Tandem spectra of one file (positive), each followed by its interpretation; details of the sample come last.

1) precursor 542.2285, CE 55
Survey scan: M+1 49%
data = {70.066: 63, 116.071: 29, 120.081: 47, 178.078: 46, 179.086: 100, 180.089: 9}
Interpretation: Main product ions: 179.086 C14H11+, 70.066 C4H8N+. Tentatively O=C(NC(Cc1ccccc1)C(=O)NCC(=O)N1CCCC1C(=O)O)OCC1c2ccccc2-c2ccccc21 or a related isomer (C31H31N3O6, [M+H]+). It comes off at 8.7 min.
Ranked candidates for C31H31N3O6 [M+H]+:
  O=C(NC(Cc1ccccc1)C(=O)NCC(=O)N1CCCC1C(=O)O)OCC1c2ccccc2-c2ccccc21: 21%
  O=C(CNC(=O)OCC1c2ccccc2-c2ccccc21)NC(Cc1ccccc1)C(=O)N1CCCC1C(=O)O: 8%
  not listed: 71%

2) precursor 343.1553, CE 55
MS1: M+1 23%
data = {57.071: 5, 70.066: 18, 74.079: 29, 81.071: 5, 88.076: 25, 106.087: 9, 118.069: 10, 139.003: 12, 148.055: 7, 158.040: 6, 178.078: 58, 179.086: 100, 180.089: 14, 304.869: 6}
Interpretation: Fragments with one fitting formula: 106.087 C4H12NO2+, 88.076 C4H10NO+. Candidate ion formulas, none certain: C21H19N4O+ (38% of fragment height). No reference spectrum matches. It comes off at 8.7 min.

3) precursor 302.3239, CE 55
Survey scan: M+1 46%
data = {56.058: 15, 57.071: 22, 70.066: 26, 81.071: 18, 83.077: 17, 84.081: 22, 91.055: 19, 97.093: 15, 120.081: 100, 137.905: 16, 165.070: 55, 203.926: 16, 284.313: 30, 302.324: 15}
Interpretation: Mass differences fit H2O to 284.313. Fragments with one fitting formula: 91.055 C7H7+, 84.081 C5H10N+, 81.071 C6H9+. Possible markers: 91.055 (benzyl or tropylium), 84.081 (lysine or pipecolate immonium). Formula: undetermined. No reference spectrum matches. It comes off at 8.7 min.

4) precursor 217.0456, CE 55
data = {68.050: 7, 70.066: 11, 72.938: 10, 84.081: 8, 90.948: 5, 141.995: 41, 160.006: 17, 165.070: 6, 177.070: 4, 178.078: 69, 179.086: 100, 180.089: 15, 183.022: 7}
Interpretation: Formula: undetermined. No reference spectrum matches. It comes off at 8.7 min.

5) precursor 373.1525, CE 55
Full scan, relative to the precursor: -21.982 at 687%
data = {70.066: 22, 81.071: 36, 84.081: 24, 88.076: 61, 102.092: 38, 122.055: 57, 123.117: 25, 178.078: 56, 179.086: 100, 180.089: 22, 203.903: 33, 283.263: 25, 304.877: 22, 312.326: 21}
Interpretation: Likely formula C21H22N2O3 ([M+Na]+, ion C21H22N2NaO3+). Class: Fluorenes. This ion alone may not settle the call. It comes off at 8.7 min.

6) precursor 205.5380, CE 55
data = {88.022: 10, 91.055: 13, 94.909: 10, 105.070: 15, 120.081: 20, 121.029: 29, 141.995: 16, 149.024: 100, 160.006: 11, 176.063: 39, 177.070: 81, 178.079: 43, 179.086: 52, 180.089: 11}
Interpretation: Formula: undetermined. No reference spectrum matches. It comes off at 8.7 min.

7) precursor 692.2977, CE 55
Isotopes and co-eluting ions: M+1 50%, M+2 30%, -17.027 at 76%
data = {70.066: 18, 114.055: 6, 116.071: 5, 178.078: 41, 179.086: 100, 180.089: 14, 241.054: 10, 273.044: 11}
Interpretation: Likely formula C20H19NO4 ([2M+NH4]+, ion C40H42N3O8+). Class: Fluorenes. This ion alone may not settle the call. It comes off at 8.7 min.

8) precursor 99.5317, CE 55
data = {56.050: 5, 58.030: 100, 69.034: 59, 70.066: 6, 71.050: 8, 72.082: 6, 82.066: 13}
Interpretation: Formula: undetermined. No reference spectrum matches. The spectrum may be mixed. It comes off at 8.7 min.

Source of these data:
Sample origin: Bacteroides thetaiotaomicron
MS platform: Thermo Q-Exactive HF
Run details: time: 24 h; material: microbial cells; treatment: 13C-labelled inulin tracer; method: Fmoc-derivatization-LC-HRMS; strain: ATCC 29148; sample source: Bacteroides thetaiotaomicron cells
Title: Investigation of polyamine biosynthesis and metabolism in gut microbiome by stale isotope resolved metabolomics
